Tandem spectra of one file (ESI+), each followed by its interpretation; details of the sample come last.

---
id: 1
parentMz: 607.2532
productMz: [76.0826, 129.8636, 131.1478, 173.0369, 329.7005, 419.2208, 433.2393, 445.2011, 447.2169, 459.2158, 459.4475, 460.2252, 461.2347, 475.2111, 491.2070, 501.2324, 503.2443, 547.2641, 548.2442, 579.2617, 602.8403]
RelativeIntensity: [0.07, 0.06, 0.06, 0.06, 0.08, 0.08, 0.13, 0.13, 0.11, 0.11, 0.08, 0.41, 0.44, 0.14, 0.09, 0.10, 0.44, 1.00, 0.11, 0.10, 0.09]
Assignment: Precursor loses C5H8O4 to 475.2111, C6H10O5 to 445.2011. Retention time: 916 s.

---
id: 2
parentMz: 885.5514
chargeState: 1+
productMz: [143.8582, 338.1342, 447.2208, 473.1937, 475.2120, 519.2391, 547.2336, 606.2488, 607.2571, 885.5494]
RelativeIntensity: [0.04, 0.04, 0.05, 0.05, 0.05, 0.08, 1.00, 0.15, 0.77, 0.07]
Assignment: Tentatively Pheophytin-b, C=Cc1c(C)c2cc3nc(c4c5[nH]c(cc6nc(cc1[nH]2)C(C=O)=C6CC)c(C)c5C(=O)C4C(=O)OC)C(CCC(=O)OCC=C(C)CCCC(C)CCCC(C)CCCC(C)C)C3C or a related isomer (C55H72N4O6, [M+H]+). Class: Tetrapyrroles and derivatives. Retention time: 919 s.
Candidates for C55H72N4O6 [M+H]+, with the chance of each: 0.65 Pheophytin-b, C=Cc1c(C)c2cc3nc(c4c5[nH]c(cc6nc(cc1[nH]2)C(C=O)=C6CC)c(C)c5C(=O)C4C(=O)OC)C(CCC(=O)OCC=C(C)CCCC(C)CCCC(C)CCCC(C)C)C3C; 0.35 not listed
Peaks: 885.5494 = C55H73N4O6+ precursor; 607.2571 = C35H35N4O6+; 606.2488 = C35H34N4O6+•; 547.2336 = C33H31N4O4+; 519.2391 = C32H31N4O3+

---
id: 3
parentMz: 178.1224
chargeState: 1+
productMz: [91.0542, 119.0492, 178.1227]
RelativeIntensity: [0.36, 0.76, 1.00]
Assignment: Ion formula C11H16NO+; adduct and structure open. Retention time: 924 s.
Candidates for C11H16NO [M]+, with the chance of each: 0.28 trimethyl(phenacyl)azanium, C[N+](C)(C)CC(=O)c1ccccc1; 0.18 (2-formylphenyl)methyl-trimethylazanium, C[N+](C)(C)Cc1ccccc1C=O; 0.13 [(E)-2-(4-hydroxyphenyl)ethenyl]-trimethylazanium, C[N+](C)(C)C=Cc1ccc(O)cc1; 0.05 trimethyl-(4-methylbenzoyl)azanium, Cc1ccc(C(=O)[N+](C)(C)C)cc1; 0.36 not listed
Peaks: 178.1227 = C11H16NO+ precursor; 119.0492 = C8H7O+; 91.0542 = C7H7+

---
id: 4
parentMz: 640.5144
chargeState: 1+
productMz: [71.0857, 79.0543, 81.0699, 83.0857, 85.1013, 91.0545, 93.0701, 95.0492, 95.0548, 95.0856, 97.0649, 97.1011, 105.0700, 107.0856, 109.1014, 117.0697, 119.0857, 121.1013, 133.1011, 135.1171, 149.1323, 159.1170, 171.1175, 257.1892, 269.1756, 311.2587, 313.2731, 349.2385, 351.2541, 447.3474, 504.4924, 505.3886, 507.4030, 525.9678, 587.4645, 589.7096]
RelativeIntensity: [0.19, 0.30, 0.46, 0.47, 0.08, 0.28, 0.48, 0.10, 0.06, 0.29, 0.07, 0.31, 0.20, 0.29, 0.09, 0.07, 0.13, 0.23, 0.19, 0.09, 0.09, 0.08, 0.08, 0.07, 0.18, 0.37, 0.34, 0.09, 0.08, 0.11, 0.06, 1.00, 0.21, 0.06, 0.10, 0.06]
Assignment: Tentative composition C37H70NO7+. Retention time: 927 s.
Peaks: 507.4030 = C31H55O5+; 351.2541 = C21H35O4+; 349.2385 = C21H33O4+; 313.2731 = C19H37O3+; 311.2587 = C19H35O3+; 269.1756 = C15H25O4+; 257.1892 = C18H25O+; 171.1175 = C13H15+; 159.1170 = C12H15+; 149.1323 = C11H17+; 135.1171 = C10H15+; 133.1011 = C10H13+; 121.1013 = C9H13+; 119.0857 = C9H11+; 117.0697 = C9H9+; 109.1014 = C8H13+; 107.0856 = C8H11+; 105.0700 = C8H9+; 97.1011 = C7H13+; 97.0649 = C6H9O+; 95.0856 = C7H11+; 95.0492 = C6H7O+; 93.0701 = C7H9+; 91.0545 = C7H7+; 85.1013 = C6H13+; 83.0857 = C6H11+; 81.0699 = C6H9+; 79.0543 = C6H7+; 71.0857 = C5H11+

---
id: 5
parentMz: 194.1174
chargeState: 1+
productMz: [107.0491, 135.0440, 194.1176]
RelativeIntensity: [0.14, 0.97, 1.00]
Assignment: Ion formula C11H16NO2+; adduct and structure open. Retention time: 928 s.
Peaks: 194.1176 = C11H16NO2+ precursor; 135.0440 = C8H7O2+; 107.0491 = C7H7O+

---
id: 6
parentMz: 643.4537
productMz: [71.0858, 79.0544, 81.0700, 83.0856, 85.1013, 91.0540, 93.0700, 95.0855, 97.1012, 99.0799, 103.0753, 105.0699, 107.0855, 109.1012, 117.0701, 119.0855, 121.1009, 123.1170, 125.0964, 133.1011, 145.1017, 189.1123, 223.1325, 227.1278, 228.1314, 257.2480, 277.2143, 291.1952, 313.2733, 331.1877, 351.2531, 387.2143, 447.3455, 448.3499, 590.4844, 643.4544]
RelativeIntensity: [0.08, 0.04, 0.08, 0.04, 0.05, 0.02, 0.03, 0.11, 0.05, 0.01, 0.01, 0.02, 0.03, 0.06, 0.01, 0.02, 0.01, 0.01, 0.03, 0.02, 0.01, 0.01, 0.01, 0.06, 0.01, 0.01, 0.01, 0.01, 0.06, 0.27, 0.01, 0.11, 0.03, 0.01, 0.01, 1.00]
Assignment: Tentative composition C37H64NaO7+. Retention time: 929 s.
Peaks: 643.4544 = C37H64NaO7+ precursor; 387.2143 = C21H32NaO5+; 351.2531 = C21H35O4+; 331.1877 = C18H28NaO4+; 313.2733 = C19H37O3+; 227.1278 = C12H19O4+; 223.1325 = C13H19O3+; 133.1011 = C10H13+; 125.0964 = C8H13O+; 123.1170 = C9H15+; 119.0855 = C9H11+; 109.1012 = C8H13+; 107.0855 = C8H11+; 105.0699 = C8H9+; 97.1012 = C7H13+; 95.0855 = C7H11+; 93.0700 = C7H9+; 91.0540 = C7H7+; 85.1013 = C6H13+; 83.0856 = C6H11+; 81.0700 = C6H9+; 79.0544 = C6H7+; 71.0858 = C5H11+

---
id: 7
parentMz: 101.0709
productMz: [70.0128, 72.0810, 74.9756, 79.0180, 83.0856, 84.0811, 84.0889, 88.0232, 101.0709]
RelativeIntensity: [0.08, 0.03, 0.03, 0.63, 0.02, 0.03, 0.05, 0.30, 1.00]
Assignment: Unassigned. Retention time: 929 s.

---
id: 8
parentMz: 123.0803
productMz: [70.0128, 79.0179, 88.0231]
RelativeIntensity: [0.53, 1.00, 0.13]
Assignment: Likely formula C8H10O ([M+H]+, ion C8H11O+). Retention time: 929 s.
Candidates for C8H10O [M+H]+, with the chance of each: 0.11 4-Methylbenzyl alcohol, Cc1ccc(CO)cc1; 0.05 2-Methylbenzyl alcohol, Cc1ccccc1CO; 0.05 2-Phenylethanol, OCCc1ccccc1; 0.04 Benzyl methyl ether, COCc1ccccc1; 0.04 1-Phenylethanol, CC(O)c1ccccc1; 0.71 not listed
Peaks: 79.0179 = C5H3O+

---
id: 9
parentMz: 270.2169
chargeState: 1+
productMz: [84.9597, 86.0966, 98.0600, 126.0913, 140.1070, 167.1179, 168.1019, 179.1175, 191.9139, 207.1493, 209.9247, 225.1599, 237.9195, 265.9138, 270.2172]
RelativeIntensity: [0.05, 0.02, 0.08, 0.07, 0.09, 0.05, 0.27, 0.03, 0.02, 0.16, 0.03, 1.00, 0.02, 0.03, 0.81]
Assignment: Likely formula C14H27N3O2 ([M+H]+, ion C14H28N3O2+). Retention time: 929 s.
Peaks: 270.2172 = C14H28N3O2+ precursor; 225.1599 = C12H21N2O2+; 207.1493 = C12H19N2O+; 168.1019 = C9H14NO2+; 167.1179 = C9H15N2O+; 140.1070 = C8H14NO+; 126.0913 = C7H12NO+; 98.0600 = C5H8NO+

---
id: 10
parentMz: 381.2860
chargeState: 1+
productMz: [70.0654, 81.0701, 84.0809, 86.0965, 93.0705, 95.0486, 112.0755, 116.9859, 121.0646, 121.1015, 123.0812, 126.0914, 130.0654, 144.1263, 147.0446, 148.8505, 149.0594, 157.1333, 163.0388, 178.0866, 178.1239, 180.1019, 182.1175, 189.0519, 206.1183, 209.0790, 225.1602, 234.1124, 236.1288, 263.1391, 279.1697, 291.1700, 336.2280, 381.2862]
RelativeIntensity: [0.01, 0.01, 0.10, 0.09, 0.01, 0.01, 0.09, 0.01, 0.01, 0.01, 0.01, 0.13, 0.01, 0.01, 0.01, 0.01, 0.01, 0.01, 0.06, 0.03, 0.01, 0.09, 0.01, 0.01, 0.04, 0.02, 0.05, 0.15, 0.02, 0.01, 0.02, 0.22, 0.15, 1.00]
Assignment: Precursor loses C2H7N to 336.2280. Fragments with one fitting formula: 157.1333 C8H17N2O+, 130.0654 C9H8N+, 126.0914 C7H12NO+, 121.1015 C9H13+, 112.0755 C6H10NO+, 86.0965 C5H12N+, 84.0809 C5H10N+, 81.0701 C6H9+. Often a marker: 86.0965 (leucine or isoleucine immonium), 84.0809 (lysine or pipecolate immonium); isomers are possible. Formula candidates: C20H37N4O3+ 0.15. Retention time: 931 s.

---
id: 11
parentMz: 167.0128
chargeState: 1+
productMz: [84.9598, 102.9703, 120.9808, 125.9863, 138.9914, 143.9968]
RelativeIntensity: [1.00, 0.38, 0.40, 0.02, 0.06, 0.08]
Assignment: Reads as inorganic or metal-containing ion. Retention time: 932 s.

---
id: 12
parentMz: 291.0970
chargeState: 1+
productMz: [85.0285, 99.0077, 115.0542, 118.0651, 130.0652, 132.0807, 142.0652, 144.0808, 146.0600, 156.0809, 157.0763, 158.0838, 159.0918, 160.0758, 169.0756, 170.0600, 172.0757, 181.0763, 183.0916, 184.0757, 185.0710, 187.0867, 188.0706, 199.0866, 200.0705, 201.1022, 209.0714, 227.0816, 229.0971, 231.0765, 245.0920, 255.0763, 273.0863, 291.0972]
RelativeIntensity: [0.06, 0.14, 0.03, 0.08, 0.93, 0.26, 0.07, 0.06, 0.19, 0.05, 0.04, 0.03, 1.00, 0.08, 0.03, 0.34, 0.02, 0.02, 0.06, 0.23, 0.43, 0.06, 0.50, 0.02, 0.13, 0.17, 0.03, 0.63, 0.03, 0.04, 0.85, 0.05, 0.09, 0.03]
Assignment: Tentatively Malonyltryptophan, O=C(O)CC(=O)NC(Cc1c[nH]c2ccccc12)C(=O)O (C14H14N2O5, [M+H]+). Class: Carboxylic acids and derivatives. Retention time: 932 s.
Candidates for C14H14N2O5 [M+H]+, with the chance of each: 0.52 Malonyltryptophan, O=C(O)CC(=O)NC(Cc1c[nH]c2ccccc12)C(=O)O; 0.48 not listed
Peaks: 291.0972 = C14H15N2O5+ precursor; 273.0863 = C14H13N2O4+; 255.0763 = C14H11N2O3+; 245.0920 = C13H13N2O3+; 227.0816 = C13H11N2O2+; 201.1022 = C12H13N2O+; 200.0705 = C12H10NO2+; 188.0706 = C11H10NO2+; 187.0867 = C11H11N2O+; 185.0710 = C11H9N2O+; 184.0757 = C12H10NO+; 183.0916 = C12H11N2+; 170.0600 = C11H8NO+; 160.0758 = C10H10NO+; 159.0918 = C10H11N2+; 156.0809 = C11H10N+; 146.0600 = C9H8NO+; 144.0808 = C10H10N+; 142.0652 = C10H8N+; 132.0807 = C9H10N+; 130.0652 = C9H8N+; 118.0651 = C8H8N+; 99.0077 = C4H3O3+; 85.0285 = C4H5O2+

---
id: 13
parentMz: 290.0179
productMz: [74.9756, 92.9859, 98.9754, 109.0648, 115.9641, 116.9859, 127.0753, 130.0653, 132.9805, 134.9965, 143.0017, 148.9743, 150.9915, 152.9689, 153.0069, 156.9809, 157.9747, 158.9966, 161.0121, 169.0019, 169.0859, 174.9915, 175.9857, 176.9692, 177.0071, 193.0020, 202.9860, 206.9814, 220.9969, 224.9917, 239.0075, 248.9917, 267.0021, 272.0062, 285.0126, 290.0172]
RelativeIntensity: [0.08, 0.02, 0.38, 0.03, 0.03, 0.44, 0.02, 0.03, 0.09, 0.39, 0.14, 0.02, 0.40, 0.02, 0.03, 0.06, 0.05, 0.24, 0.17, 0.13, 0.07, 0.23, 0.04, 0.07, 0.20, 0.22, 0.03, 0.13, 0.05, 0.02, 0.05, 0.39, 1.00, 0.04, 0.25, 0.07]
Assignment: Reads as metal adduct ion. Retention time: 932 s.

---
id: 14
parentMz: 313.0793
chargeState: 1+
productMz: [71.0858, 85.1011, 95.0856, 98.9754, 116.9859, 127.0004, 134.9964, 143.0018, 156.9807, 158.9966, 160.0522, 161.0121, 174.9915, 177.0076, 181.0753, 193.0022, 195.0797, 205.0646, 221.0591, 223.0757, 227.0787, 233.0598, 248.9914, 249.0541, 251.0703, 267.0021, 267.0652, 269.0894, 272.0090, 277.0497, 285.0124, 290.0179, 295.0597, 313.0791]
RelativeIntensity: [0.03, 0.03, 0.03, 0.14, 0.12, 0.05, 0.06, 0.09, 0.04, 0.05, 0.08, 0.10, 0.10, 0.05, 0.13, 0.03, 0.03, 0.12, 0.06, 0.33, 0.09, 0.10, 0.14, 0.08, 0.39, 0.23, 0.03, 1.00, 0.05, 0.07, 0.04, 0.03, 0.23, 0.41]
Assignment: [M+Na]+ of C14H14N2O5; probably Malonyltryptophan, O=C(O)CC(=O)NC(Cc1c[nH]c2ccccc12)C(=O)O or a near isomer. Retention time: 933 s.

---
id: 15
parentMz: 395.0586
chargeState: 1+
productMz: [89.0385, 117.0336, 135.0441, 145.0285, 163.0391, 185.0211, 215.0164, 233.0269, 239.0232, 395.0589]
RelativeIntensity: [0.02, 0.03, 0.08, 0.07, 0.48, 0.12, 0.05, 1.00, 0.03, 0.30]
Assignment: Tentatively 2-O-caffeoylglucaric acid, O=C(C=Cc1ccc(O)c(O)c1)OC(C(=O)O)C(O)C(O)C(O)C(=O)O (C15H16O11, [M+Na]+). Class: Organooxygen compounds. Retention time: 933 s.
Candidates for C15H16O11 [M+Na]+, with the chance of each: 0.60 2-O-caffeoylglucaric acid, O=C(C=Cc1ccc(O)c(O)c1)OC(C(=O)O)C(O)C(O)C(O)C(=O)O; 0.04 O=C(C=Cc1ccc(O)c(O)c1)OC(=O)C(O)C(O)C(O)C(O)C(=O)O; 0.36 not listed
Peaks: 395.0589 = C15H16NaO11+ precursor; 233.0269 = C6H10NaO8+; 215.0164 = C6H8NaO7+; 185.0211 = C9H6NaO3+; 163.0391 = C9H7O3+; 145.0285 = C9H5O2+; 135.0441 = C8H7O2+

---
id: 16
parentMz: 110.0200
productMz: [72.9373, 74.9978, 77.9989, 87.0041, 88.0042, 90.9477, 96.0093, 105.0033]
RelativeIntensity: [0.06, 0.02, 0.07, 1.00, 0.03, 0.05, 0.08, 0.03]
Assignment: Reads as magnesium adduct ion (MgC2H4N3O+). Retention time: 934 s.

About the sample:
Species: Solanum lycopersicum
Mass spectrometer: Q Exactive
Sample: material: Leaves; method: Scherzo column, positive ESI, Q Exactive; extract: methanol-water (1:1)
Data set: Tomato Endophyte Positive Mode
Keywords: Tomato, Endophyte
MassIVE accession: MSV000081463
